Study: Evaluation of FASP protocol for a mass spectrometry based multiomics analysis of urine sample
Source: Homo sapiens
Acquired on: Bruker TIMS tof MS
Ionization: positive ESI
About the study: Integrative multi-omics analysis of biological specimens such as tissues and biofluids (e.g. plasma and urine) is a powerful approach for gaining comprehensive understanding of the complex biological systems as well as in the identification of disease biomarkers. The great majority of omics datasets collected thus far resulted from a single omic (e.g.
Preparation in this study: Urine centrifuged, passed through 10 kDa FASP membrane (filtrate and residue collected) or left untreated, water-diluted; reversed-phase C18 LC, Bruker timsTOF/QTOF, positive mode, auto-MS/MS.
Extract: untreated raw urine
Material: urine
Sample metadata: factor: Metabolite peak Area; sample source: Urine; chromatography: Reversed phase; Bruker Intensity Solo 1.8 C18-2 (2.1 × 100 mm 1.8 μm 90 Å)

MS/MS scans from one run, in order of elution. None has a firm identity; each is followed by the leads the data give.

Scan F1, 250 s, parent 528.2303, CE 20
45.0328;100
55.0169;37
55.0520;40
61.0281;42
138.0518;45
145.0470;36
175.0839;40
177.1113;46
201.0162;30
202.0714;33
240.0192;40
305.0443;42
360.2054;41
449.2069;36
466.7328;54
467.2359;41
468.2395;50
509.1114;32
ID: Low-mass fragments fit 61.0281 C2H5O2+, 55.0169 C3H3O+, 45.0328 C2H5O+. Formula: undetermined. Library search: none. The spectrum may be mixed.

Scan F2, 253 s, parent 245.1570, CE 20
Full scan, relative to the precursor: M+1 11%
43.0170;48 (C2H3O+)
43.0288;8
44.0495;30 (C2H6N+)
46.0651;8 (C2H8N+)
57.0439;9 (C2H5N2+)
60.0436;31 (C2H6NO+)
70.0645;70 (C4H8N+)
71.0591;100 (C3H7N2+)
71.0852;14 (C5H11+)
74.0229;13 (C2H4NO2+)
98.0598;8 (C5H8NO+)
115.0857;14 (C5H11N2O+)
157.0943;11
158.0785;32
172.1040;12
175.1051;23 (C7H15N2O3+)
203.1465;31
245.1577;61 (C10H21N4O3+ (precursor))
ID: Likely formula C10H20N4O3 ([M+H]+, ion C10H21N4O3+). Estimated probability 0.89.
Structure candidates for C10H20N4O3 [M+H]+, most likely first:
  0.21 CN=C(NC)NCCCC(NC(C)=O)C(=O)O (in silico)
  0.79 something else

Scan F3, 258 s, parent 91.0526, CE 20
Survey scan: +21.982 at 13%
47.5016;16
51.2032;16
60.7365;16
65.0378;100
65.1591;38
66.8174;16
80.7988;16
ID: Tentative composition C7H7+. May be an in-source fragment. Much of the strong signal is not assigned to this ion.

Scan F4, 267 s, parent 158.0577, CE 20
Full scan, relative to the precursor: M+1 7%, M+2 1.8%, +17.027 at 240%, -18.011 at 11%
42.0328;21 (C2H4N+)
51.0218;100
53.0383;67 (C4H5+)
55.0179;24 (C3H3O+)
57.0332;24 (C3H5O+)
58.0510;19
61.0579;4
74.0143;5
113.0322;4
117.0565;16
126.1267;6
130.0632;60 (C7H9NNa+)
130.1072;22
ID: Tentative composition C8H9NNaO+. Another ion of the same compound would help confirm this. Estimated probability 0.69.

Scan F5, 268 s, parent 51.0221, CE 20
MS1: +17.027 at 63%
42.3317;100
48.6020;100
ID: Tentative composition C4H3+. May be an in-source fragment.

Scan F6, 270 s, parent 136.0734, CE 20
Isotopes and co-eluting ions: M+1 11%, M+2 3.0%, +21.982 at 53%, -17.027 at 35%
51.0220;85 (C4H3+)
63.9718;17
91.0544;100 (C7H7+)
103.9083;17
117.0578;77
117.9762;17
130.0066;17
ID: Ion formula C8H10NO+; adduct and structure open. This scan alone may not settle the call. Estimated probability 0.97.

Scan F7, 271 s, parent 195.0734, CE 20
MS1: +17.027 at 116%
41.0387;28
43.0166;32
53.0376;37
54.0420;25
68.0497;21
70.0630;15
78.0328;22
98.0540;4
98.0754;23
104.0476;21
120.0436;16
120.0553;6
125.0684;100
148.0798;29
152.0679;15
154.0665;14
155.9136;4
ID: Mass differences fit HNCO to 152.0679, C2H5NO2 to 120.0436. Low-mass fragments fit 70.0630 C4H8N+, 68.0497 C4H6N+, 43.0166 C2H3O+, 41.0387 C3H5+. Formula candidates: C9H11N2O3+ 0.39. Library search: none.

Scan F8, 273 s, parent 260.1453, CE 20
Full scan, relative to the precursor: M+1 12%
43.0174;55 (C2H3O+)
57.0343;10 (C3H5O+)
58.0659;13 (C3H8N+)
59.0482;11 (C3H7O+)
60.0796;96 (C3H10N+)
71.0476;11 (C4H7O+)
85.0271;100 (C4H5O2+)
91.0541;28 (C7H7+)
99.0429;31 (C5H7O2+)
119.0471;27 (C8H7O+)
136.0731;97
163.0730;11 (C10H11O2+)
165.0533;27 (C9H9O3+)
169.0612;12
180.0970;12
202.9988;9
216.0293;69
260.1453;54 (C12H22NO5+ (precursor))
ID: A weak lead: CAR 5:1;O, C12H21NO5, [M+H]+. Estimated probability 0.67.

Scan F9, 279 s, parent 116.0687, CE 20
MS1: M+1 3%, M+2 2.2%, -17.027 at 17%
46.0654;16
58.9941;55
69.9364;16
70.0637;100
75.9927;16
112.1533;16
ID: Mass differences fit CH2O2 to 70.0637. Low-mass fragments fit 70.0637 C4H8N+, 46.0654 C2H8N+. Formula: undetermined. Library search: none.

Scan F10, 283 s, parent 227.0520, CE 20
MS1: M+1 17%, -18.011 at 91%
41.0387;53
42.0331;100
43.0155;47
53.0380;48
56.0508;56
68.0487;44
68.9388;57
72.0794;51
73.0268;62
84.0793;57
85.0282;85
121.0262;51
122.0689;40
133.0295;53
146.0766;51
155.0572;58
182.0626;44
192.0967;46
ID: Low-mass fragments fit 73.0268 C3H5O2+, 56.0508 C3H6N+, 42.0331 C2H4N+, 41.0387 C3H5+. Formula: undetermined. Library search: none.

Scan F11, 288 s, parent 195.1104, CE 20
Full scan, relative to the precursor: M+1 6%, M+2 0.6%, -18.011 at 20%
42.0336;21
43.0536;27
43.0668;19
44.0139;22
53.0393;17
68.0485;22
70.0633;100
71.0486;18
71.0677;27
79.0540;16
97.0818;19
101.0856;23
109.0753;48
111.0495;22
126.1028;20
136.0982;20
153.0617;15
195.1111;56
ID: Low-mass fragments fit 70.0633 C4H8N+, 53.0393 C4H5+, 43.0536 C3H7+, 42.0336 C2H4N+. Formula candidates: C10H15N2O2+ 0.22. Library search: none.

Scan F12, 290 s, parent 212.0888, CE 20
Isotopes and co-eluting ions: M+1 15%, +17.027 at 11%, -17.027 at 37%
42.0337;32 (C2H4N+)
43.0174;81 (C2H3O+)
43.0456;41
51.9937;32
54.0324;30 (C3H4N+)
55.0165;41 (C3H3O+)
65.0374;53 (C5H5+)
66.0450;35
70.0649;45 (C4H8N+)
73.0297;32 (C3H5O2+)
77.0375;29 (C6H5+)
93.0319;57 (C6H5O+)
108.0551;30
119.0487;30 (C8H7O+)
123.0884;44
134.0587;100 (C8H8NO+)
149.0585;77 (C9H9O2+)
153.0513;49
ID: Tentative composition C10H14NO4+. Estimated probability 0.69.

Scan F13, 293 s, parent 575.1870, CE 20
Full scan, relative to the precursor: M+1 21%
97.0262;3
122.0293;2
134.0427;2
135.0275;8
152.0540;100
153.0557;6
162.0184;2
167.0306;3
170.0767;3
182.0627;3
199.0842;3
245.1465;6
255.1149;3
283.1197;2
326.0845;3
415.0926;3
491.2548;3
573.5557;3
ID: Tentative composition C32H31O10+. The call may need more than this one scan.

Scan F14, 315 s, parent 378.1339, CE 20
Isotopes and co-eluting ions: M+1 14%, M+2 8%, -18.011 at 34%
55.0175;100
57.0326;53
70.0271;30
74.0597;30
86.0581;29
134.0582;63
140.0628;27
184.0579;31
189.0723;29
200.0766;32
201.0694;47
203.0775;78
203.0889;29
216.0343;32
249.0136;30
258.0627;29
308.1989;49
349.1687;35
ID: Low-mass fragments fit 86.0581 C4H8NO+, 74.0597 C3H8NO+, 70.0271 C3H4NO+, 57.0326 C3H5O+, 55.0175 C3H3O+. Formula: undetermined. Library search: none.

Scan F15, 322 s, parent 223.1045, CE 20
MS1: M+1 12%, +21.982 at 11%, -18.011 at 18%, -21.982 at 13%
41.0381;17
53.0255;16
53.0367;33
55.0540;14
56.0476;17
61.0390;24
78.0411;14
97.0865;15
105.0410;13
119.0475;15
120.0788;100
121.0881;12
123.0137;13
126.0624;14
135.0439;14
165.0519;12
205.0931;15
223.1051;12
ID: Mass differences fit H2O to 205.0931. Formula candidates: C11H15N2O3+ 0.55. The first would be C11H14N2O3 as [M+H]+. Assuming C11H15N2O3+: main product ions: 165.0519 C9H9O3+, 135.0439 C8H7O2+, 120.0788 C8H10N+, 119.0475 C8H7O+, 56.0476 C3H6N+, 55.0540 C4H7+, 53.0367 C4H5+, 41.0381 C3H5+. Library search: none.
